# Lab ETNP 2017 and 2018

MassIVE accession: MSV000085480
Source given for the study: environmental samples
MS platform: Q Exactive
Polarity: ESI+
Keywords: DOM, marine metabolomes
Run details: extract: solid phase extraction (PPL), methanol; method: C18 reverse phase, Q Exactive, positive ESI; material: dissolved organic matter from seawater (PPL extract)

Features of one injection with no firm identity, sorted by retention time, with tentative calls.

Scan(title=1, precursor_mz=353.1354, charge_state="1+", rt_seconds=89, mz=np.array([110.060, 150.055, 175.076, 189.091, 203.106, 215.106, 218.083, 246.077, 263.146, 289.117, 291.133, 293.114, 307.127, 317.075, 317.112, 318.097, 335.089, 335.125, 335.160, 336.114, 336.159, 353.134]), rel_int=np.array([5, 5, 7, 6, 5, 6, 6, 5, 5, 18, 5, 6, 14, 5, 13, 8, 7, 37, 6, 9, 6, 100]), label=["C6H8NO+", "C8H8NO2+", "C11H11O2+", "C12H13O2+", "C13H15O2+", "C14H15O2+", "C15H10N2+•", "C13H12NO4+", "", "C15H17N2O4+", "", "C14H17N2O5+", "", "", "C16H17N2O5+", "C16H16NO6+", "", "C16H19N2O6+", "", "", "", "C16H21N2O7+ (precursor)"])
Result: Best ion formula, uncertain: C16H21N2O7+. This scan alone may not settle the call.

Scan(title=2, precursor_mz=291.1720, charge_state="1+", rt_seconds=119, mz=np.array([107.085, 124.076, 138.091, 185.096, 202.123, 204.102, 209.135, 229.135, 245.131, 246.114, 246.150, 247.108, 247.145, 247.181, 255.076, 255.112, 255.149, 273.087, 273.125, 273.160, 274.144, 291.172]), rel_int=np.array([1, 1, 2, 2, 3, 1, 1, 1, 3, 2, 1, 2, 3, 2, 2, 1, 2, 6, 8, 100, 3, 90]), label=["", "", "", "", "", "", "", "", "", "", "", "", "", "", "", "", "", "", "", "C16H21N2O2+", "", "C16H23N2O3+ (precursor)"])
Result: Tentatively Procaterol, CCC(NC(C)C)C(O)c1ccc(O)c2nc(O)ccc12 or a related isomer (C16H22N2O3, [M+H]+).
Possible structures for C16H22N2O3 [M+H]+ (probability): Procaterol, CCC(NC(C)C)C(O)c1ccc(O)c2nc(O)ccc12: 0.38; CC1CC23NC4CCN2C(=O)CCC32C(CC(=O)C42)C1O (in silico): 0.03; none of these: 0.59

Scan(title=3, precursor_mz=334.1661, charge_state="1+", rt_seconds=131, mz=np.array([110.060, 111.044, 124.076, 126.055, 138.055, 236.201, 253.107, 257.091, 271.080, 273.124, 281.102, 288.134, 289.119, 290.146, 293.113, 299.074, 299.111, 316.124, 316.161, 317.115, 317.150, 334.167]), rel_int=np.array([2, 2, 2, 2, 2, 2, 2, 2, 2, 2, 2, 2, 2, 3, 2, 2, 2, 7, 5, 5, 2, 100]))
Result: Fragments with one fitting formula: 126.055 C6H8NO2+, 124.076 C7H10NO+, 111.044 C6H7O2+, 110.060 C6H8NO+. No confident formula. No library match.

Scan(title=4, precursor_mz=379.1495, charge_state="1+", rt_seconds=133, mz=np.array([109.065, 110.060, 124.076, 152.070, 173.096, 255.102, 301.116, 315.094, 315.130, 317.149, 319.129, 333.104, 333.144, 335.124, 335.161, 343.127, 347.122, 361.101, 361.139, 361.179, 362.134, 379.151]), rel_int=np.array([4, 4, 3, 6, 4, 3, 6, 5, 7, 4, 7, 7, 6, 3, 6, 8, 4, 17, 27, 5, 6, 100]), label=["C7H9O+", "C6H8NO+", "C7H10NO+", "C8H10NO2+", "C12H13O+", "C16H15O3+", "C13H19NO7+•", "", "", "C17H21N2O4+", "C16H19N2O5+", "", "C17H21N2O5+", "C16H19N2O6+", "C17H23N2O5+", "", "C17H19N2O6+", "", "C18H21N2O6+", "", "", "C18H23N2O7+ (precursor)"])
Result: Best ion formula, uncertain: C18H23N2O7+.

Scan(title=5, precursor_mz=394.1570, charge_state="1+", rt_seconds=133, mz=np.array([83.049, 110.060, 112.051, 124.076, 126.056, 152.071, 288.127, 330.104, 330.143, 333.146, 335.124, 348.114, 348.153, 349.143, 358.096, 358.133, 359.127, 362.135, 376.109, 376.145, 376.191, 377.133]), rel_int=np.array([24, 31, 30, 31, 35, 28, 24, 26, 26, 25, 24, 31, 25, 33, 25, 29, 37, 22, 57, 100, 25, 81]), label=["C5H7O+", "", "", "", "", "", "", "C17H14F2N3O2+", "", "", "", "C17H16F2N3O3+", "", "C17H20FN3O4+•", "", "C19H19FN2O4+•", "", "", "", "C19H20F2N3O3+", "", ""])
Result: Ion C19H22F2N3O4+, likely [M+H]+ of C19H21F2N3O4; structure open. Class: Quinolines and derivatives.
Possible structures for C19H21F2N3O4 [M+H]+ (probability): COc1c(N2CC(N)C(CF)C2)c(F)cc2c(=O)c(C(=O)O)cn(C3CC3)c12: 0.13; none of these: 0.87

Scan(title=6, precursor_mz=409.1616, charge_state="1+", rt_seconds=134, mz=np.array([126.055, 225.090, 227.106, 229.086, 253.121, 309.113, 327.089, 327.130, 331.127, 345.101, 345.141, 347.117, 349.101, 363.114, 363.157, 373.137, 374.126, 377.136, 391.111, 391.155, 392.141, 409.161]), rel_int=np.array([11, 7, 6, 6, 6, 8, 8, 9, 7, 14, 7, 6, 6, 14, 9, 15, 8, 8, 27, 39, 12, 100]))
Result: Best ion formula, uncertain: C22H26NaO6+.

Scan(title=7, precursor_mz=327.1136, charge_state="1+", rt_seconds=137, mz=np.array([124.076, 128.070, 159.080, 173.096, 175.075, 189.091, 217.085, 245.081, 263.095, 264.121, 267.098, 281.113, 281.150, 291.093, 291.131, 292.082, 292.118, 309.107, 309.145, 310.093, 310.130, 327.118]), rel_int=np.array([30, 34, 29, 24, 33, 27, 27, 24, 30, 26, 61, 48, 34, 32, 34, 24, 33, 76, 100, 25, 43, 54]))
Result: Precursor loses 2 H2O to 291.093. Fragments with one fitting formula: 128.070 C6H10NO2+, 124.076 C7H10NO+. No confident formula. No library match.

Scan(title=8, precursor_mz=702.2866, charge_state="1+", rt_seconds=179, mz=np.array([84.045, 122.060, 144.066, 150.055, 161.092, 168.066, 182.081, 195.076, 209.092, 210.076, 227.103, 255.098, 269.114, 270.097, 273.108, 287.124, 353.135, 370.160, 416.167, 610.235, 642.261, 670.257]), rel_int=np.array([31, 21, 100, 47, 13, 11, 72, 13, 9, 33, 21, 46, 22, 6, 11, 7, 7, 7, 5, 6, 7, 11]), label=["C4H6NO+", "C7H8NO+", "C6H10NO3+", "C8H8NO2+", "C6H13N2O3+", "C8H10NO3+", "C9H12NO3+", "C9H11N2O3+", "C10H13N2O3+", "C10H12NO4+", "C10H15N2O4+", "C11H15N2O5+", "C12H17N2O5+", "C12H16NO6+", "C11H17N2O6+", "C12H19N2O6+", "C16H21N2O7+", "", "C17H26N3O9+", "C26H36N5O12+", "C27H40N5O13+", "C28H40N5O14+"])
Result: Best ion formula, uncertain: C29H44N5O15+.

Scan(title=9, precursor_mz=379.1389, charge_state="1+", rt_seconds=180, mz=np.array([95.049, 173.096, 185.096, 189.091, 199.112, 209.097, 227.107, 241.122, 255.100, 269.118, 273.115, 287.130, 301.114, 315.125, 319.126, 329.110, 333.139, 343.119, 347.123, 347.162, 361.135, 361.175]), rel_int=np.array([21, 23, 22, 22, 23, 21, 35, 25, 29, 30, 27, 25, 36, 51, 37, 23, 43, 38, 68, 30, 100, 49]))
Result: Fragments with one fitting formula: 95.049 C6H7O+. No confident formula. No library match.

Scan(title=10, precursor_mz=702.2791, charge_state="1+", rt_seconds=181, mz=np.array([84.044, 122.060, 144.066, 150.055, 161.092, 168.066, 182.081, 195.077, 209.093, 210.076, 227.103, 255.098, 269.113, 270.096, 273.106, 287.125, 370.160, 416.167, 610.238, 624.251, 642.266, 670.252]), rel_int=np.array([27, 15, 100, 42, 15, 7, 69, 11, 7, 31, 19, 47, 22, 8, 7, 7, 7, 6, 7, 5, 5, 8]), label=["C4H6NO+", "C7H8NO+", "C6H10NO3+", "C8H8NO2+", "C6H13N2O3+", "C8H10NO3+", "C9H12NO3+", "C9H11N2O3+", "C10H13N2O3+", "C10H12NO4+", "C10H15N2O4+", "C11H15N2O5+", "C12H17N2O5+", "", "", "", "", "C17H26N3O9+", "", "C27H38N5O12+", "", ""])
Result: Best ion formula, uncertain: C29H44N5O15+.

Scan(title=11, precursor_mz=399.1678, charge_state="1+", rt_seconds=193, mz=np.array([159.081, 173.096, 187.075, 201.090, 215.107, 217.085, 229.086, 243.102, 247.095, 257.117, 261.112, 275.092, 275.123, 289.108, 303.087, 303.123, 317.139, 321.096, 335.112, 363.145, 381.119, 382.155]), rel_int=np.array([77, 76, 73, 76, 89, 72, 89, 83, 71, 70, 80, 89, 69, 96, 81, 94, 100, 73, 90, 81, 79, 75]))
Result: Probably not a sample metabolite as such: calcium adduct ion, CaC18H31O7+.

Scan(title=12, precursor_mz=716.2997, charge_state="1+", rt_seconds=197, mz=np.array([84.044, 122.060, 144.065, 150.055, 161.092, 182.081, 195.077, 209.092, 210.076, 227.103, 237.087, 255.098, 269.113, 270.097, 287.123, 293.114, 353.134, 370.161, 430.182, 624.252, 656.277, 684.273]), rel_int=np.array([24, 16, 100, 42, 11, 71, 6, 12, 30, 18, 5, 36, 34, 9, 8, 5, 10, 9, 8, 10, 7, 10]), label=["C4H6NO+", "C7H8NO+", "C6H10NO3+", "C8H8NO2+", "C6H13N2O3+", "C9H12NO3+", "C9H11N2O3+", "C10H13N2O3+", "C10H12NO4+", "C10H15N2O4+", "C11H13N2O4+", "C11H15N2O5+", "C12H17N2O5+", "C12H16NO6+", "C12H19N2O6+", "C14H17N2O5+", "", "", "C18H28N3O9+", "C27H38N5O12+", "C28H42N5O13+", "C29H42N5O14+"])
Result: Best ion formula, uncertain: C30H46N5O15+.

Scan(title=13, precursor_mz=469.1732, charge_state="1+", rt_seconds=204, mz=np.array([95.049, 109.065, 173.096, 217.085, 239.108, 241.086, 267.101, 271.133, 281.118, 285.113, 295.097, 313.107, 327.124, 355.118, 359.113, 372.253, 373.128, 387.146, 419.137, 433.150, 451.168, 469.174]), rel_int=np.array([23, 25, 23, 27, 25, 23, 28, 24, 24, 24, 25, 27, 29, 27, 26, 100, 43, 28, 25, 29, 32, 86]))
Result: Fragments with one fitting formula: 109.065 C7H9O+, 95.049 C6H7O+. No confident formula. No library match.

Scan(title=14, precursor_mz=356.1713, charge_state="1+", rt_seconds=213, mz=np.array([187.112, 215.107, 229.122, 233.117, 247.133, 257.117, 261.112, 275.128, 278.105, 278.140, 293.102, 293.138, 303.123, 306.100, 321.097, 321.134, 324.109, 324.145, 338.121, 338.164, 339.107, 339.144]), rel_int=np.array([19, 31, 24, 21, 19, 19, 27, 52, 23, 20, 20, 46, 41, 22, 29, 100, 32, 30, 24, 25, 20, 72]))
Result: Precursor loses NH3 to 339.144, CH4O to 324.145, H2O + NH3 to 321.134. Tentative formulas, best first: C17H26NO7+ 0.71. Assuming C17H26NO7+: peaks explained: 339.144 C17H23O7+, 324.145 C16H22NO6+, 321.134 C17H21O6+, 303.123 C17H19O5+, 293.138 C16H21O5+, 293.102 C15H17O6+, 278.140 C15H20NO4+, 275.128 C16H19O4+, 261.112 C15H17O4+, 257.117 C16H17O3+, 247.133 C15H19O3+, 233.117 C14H17O3+, 229.122 C15H17O2+, 215.107 C14H15O2+, 187.112 C13H15O+. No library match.

Scan(title=15, precursor_mz=453.1773, charge_state="1+", rt_seconds=215, mz=np.array([109.065, 173.096, 227.107, 243.101, 251.108, 255.102, 269.118, 283.100, 283.133, 297.112, 311.128, 329.139, 339.123, 343.119, 357.134, 375.101, 375.149, 389.165, 403.146, 417.154, 421.161, 435.173]), rel_int=np.array([62, 59, 58, 60, 62, 72, 77, 65, 63, 72, 68, 79, 60, 58, 93, 58, 85, 66, 78, 77, 68, 100]), label=["C7H9O+", "C12H13O+", "C15H15O2+", "C15H15O3+", "", "C16H15O3+", "C17H17O3+", "", "C18H19O3+", "", "C19H19O4+", "C19H21O5+", "C20H19O5+", "C19H19O6+", "C20H21O6+", "", "", "", "", "C22H25O8+", "", ""])
Result: Best ion formula, uncertain: C22H29O10+.

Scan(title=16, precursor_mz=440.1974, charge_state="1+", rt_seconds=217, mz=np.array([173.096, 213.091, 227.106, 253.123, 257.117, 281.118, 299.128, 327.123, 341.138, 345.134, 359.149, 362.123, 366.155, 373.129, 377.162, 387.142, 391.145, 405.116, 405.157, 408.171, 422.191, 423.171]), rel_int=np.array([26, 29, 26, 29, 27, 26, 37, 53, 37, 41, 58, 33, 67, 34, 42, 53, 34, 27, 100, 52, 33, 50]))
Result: Probably not a sample metabolite as such: calcium adduct ion, CaC15H36N4O6S+.

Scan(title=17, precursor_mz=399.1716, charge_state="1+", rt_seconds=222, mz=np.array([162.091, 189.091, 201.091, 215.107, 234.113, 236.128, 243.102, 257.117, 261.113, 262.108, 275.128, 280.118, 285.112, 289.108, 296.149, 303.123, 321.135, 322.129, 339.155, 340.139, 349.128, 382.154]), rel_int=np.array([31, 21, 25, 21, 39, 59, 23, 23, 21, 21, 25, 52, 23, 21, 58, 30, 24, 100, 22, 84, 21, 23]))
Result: No confident formula. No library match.

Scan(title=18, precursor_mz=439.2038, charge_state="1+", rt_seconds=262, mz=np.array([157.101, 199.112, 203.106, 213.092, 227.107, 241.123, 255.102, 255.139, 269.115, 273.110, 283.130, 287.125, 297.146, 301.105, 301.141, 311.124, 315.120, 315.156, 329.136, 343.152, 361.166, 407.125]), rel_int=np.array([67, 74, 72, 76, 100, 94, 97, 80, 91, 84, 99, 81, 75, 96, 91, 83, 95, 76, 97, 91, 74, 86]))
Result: Probably not a sample metabolite as such: calcium adduct ion, CaC18H38NO6Cl+.

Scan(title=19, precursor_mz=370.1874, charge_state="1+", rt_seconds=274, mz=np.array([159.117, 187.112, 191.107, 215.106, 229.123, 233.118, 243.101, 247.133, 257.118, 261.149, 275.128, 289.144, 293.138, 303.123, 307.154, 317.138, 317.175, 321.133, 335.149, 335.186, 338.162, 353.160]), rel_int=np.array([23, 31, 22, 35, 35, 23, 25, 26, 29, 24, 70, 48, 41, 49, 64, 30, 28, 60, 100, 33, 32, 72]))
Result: Probably not a sample metabolite as such: calcium adduct ion, CaC17H32NO5+.

Scan(title=20, precursor_mz=439.1968, charge_state="1+", rt_seconds=282, mz=np.array([109.065, 119.085, 123.081, 185.096, 227.106, 229.123, 241.123, 255.139, 269.117, 273.147, 283.133, 287.128, 301.144, 311.128, 315.160, 325.143, 329.138, 343.154, 347.148, 361.165, 389.160, 407.173]), rel_int=np.array([61, 63, 53, 54, 54, 57, 75, 63, 75, 53, 87, 74, 83, 62, 56, 54, 83, 100, 61, 91, 75, 68]), label=["C7H9O+", "C9H11+", "C8H11O+", "C13H13O+", "C15H15O2+", "C15H17O2+", "C16H17O2+", "C17H19O2+", "", "", "", "C17H19O4+", "C18H21O4+", "C19H19O4+", "C19H23O4+", "C20H21O4+", "C19H21O5+", "C20H23O5+", "C19H23O6+", "C20H25O6+", "C21H25O7+", ""])
Result: Best ion formula, uncertain: C22H31O9+.

Scan(title=21, precursor_mz=463.1966, charge_state="1+", rt_seconds=284, mz=np.array([107.086, 109.065, 121.101, 123.081, 133.101, 135.081, 147.081, 157.102, 159.081, 173.096, 187.112, 199.112, 229.123, 311.128, 325.143, 339.159, 353.176, 367.154, 385.165, 431.173, 445.176, 463.198]), rel_int=np.array([10, 12, 11, 10, 11, 11, 10, 11, 11, 12, 10, 11, 10, 11, 12, 12, 10, 10, 13, 12, 16, 100]), label=["C8H11+", "C7H9O+", "C9H13+", "C8H11O+", "C10H13+", "C9H11O+", "C10H11O+", "C12H13+", "C11H11O+", "C12H13O+", "C13H15O+", "C14H15O+", "C15H17O2+", "C19H19O4+", "C20H21O4+", "C21H23O4+", "C22H25O4+", "C22H23O5+", "C22H25O6+", "", "", "C24H31O9+ (precursor)"])
Result: Best ion formula, uncertain: C24H31O9+.

Scan(title=22, precursor_mz=479.2284, charge_state="1+", rt_seconds=320, mz=np.array([93.070, 95.049, 107.085, 109.065, 109.101, 119.085, 121.101, 133.101, 145.101, 147.080, 149.096, 159.080, 173.097, 175.076, 177.091, 199.112, 281.154, 323.165, 369.168, 383.185, 461.215, 479.228]), rel_int=np.array([22, 31, 29, 31, 22, 36, 27, 35, 28, 28, 23, 24, 23, 24, 25, 24, 22, 22, 23, 24, 31, 100]), label=["C7H9+", "C6H7O+", "C8H11+", "C7H9O+", "C8H13+", "C9H11+", "C9H13+", "C10H13+", "C11H13+", "C10H11O+", "C10H13O+", "C11H11O+", "C12H13O+", "C11H11O2+", "C11H13O2+", "C14H15O+", "C19H21O2+", "", "C22H25O5+", "C23H27O5+", "C25H33O8+", "C25H35O9+ (precursor)"])
Result: Best ion formula, uncertain: C25H35O9+.
